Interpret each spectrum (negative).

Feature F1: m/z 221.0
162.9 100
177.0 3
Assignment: Tentatively 2,4-Dichlorophenoxyacetic acid, O=C(O)COc1ccc(Cl)cc1Cl (C8H6Cl2O3, [M-H]-). Class: Benzene and substituted derivatives. What was isolated is the M+2 isotope of that ion. Retention 3.2 min. Collision energy 35.

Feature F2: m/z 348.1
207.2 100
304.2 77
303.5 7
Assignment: Ion formula probably C16H18N3O4S-. A better scan would help confirm this. Retention 3.2 min. Collision energy 35.

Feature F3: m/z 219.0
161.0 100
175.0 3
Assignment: Ion formula probably C8H5Cl2O3-. A better scan would help confirm this. Retention 3.2 min. Collision energy 35.

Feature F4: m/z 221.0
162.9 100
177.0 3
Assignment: Ion formula C8H5Cl2O3-; adduct and structure open. What was isolated is the M+2 isotope of that ion. Retention 3.2 min. Collision energy 35.

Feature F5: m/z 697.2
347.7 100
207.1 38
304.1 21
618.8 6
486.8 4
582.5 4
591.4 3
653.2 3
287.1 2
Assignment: Ion formula probably C32H37N6O8S2-. This ion alone may not settle the call. Retention 3.2 min. Collision energy 35.

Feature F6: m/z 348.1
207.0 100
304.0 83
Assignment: Tentatively Ampicillin, CC1(C)SC2C(NC(=O)C(N)c3ccccc3)C(=O)N2C1C(=O)O or a related isomer (C16H19N3O4S, [M-H]-). A better scan would help confirm this. Retention 3.3 min. Collision energy 35.
Candidates for C16H19N3O4S [M-H]-, with the chance of each: Ampicillin, CC1(C)SC2C(NC(=O)C(N)c3ccccc3)C(=O)N2C1C(=O)O: 0.68; Penicillin T, CC1(C)SC2C(NC(=O)Cc3ccc(N)cc3)C(=O)N2C1C(=O)O: 0.03; other: 0.29

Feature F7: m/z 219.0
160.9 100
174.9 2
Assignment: Ion formula C8H5Cl2O3-; adduct and structure open. A better scan would help confirm this. Retention 3.3 min. Collision energy 35.

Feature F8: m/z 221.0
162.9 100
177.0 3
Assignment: Ion formula probably C8H5Cl2O3-. What was isolated is the M+2 isotope of that ion. Retention 3.3 min. Collision energy 35.

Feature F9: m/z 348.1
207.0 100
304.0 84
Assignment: Tentatively Ampicillin, CC1(C)SC2C(NC(=O)C(N)c3ccccc3)C(=O)N2C1C(=O)O or a related isomer (C16H19N3O4S, [M-H]-). A better scan would help confirm this. Retention 3.3 min. Collision energy 35.
Candidates for C16H19N3O4S [M-H]-, with the chance of each: Ampicillin, CC1(C)SC2C(NC(=O)C(N)c3ccccc3)C(=O)N2C1C(=O)O: 0.68; Penicillin T, CC1(C)SC2C(NC(=O)Cc3ccc(N)cc3)C(=O)N2C1C(=O)O: 0.03; other: 0.29

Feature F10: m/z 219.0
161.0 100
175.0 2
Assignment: Ion formula probably C8H5Cl2O3-. Retention 3.3 min. Collision energy 35.

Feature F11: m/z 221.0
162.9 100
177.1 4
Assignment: Ion formula C8H5Cl2O3-; adduct and structure open. What was isolated is the M+2 isotope of that ion. Retention 3.3 min. Collision energy 35.

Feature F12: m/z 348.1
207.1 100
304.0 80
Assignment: Ion formula probably C16H18N3O4S-. A better scan would help confirm this. Retention 3.3 min. Collision energy 35.

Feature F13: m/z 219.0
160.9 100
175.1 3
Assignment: Ion formula C8H5Cl2O3-; adduct and structure open. A better scan would help confirm this. Retention 3.3 min. Collision energy 35.

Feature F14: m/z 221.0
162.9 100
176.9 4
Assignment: Ion formula probably C8H5Cl2O3-. What was isolated is the M+2 isotope of that ion. Retention 3.3 min. Collision energy 35.

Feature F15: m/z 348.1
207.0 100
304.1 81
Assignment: Tentatively Ampicillin, CC1(C)SC2C(NC(=O)C(N)c3ccccc3)C(=O)N2C1C(=O)O or a related isomer (C16H19N3O4S, [M-H]-). A better scan would help confirm this. Retention 3.3 min. Collision energy 35.
Candidates for C16H19N3O4S [M-H]-, with the chance of each: Ampicillin, CC1(C)SC2C(NC(=O)C(N)c3ccccc3)C(=O)N2C1C(=O)O: 0.68; Penicillin T, CC1(C)SC2C(NC(=O)Cc3ccc(N)cc3)C(=O)N2C1C(=O)O: 0.03; other: 0.29

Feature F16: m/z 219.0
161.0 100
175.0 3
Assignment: Ion formula probably C8H5Cl2O3-. Retention 3.3 min. Collision energy 35.

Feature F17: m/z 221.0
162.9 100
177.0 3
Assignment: Ion formula probably C8H5Cl2O3-. What was isolated is the M+2 isotope of that ion. Retention 3.3 min. Collision energy 35.

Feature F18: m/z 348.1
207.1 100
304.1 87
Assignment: Ion formula probably C16H18N3O4S-. A better scan would help confirm this. Retention 3.4 min. Collision energy 35.

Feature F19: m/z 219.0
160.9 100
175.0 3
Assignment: Ion formula probably C8H5Cl2O3-. Retention 3.4 min. Collision energy 35.

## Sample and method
Listed for the study as a whole: Jatropha curcas, blank sample
MS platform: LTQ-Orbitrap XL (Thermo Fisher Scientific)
Run details: organism: Jatropha curcas; dev stage: stage 4; tissue: fruit; isolate: KDRI2022_SE15_JC0004
Title: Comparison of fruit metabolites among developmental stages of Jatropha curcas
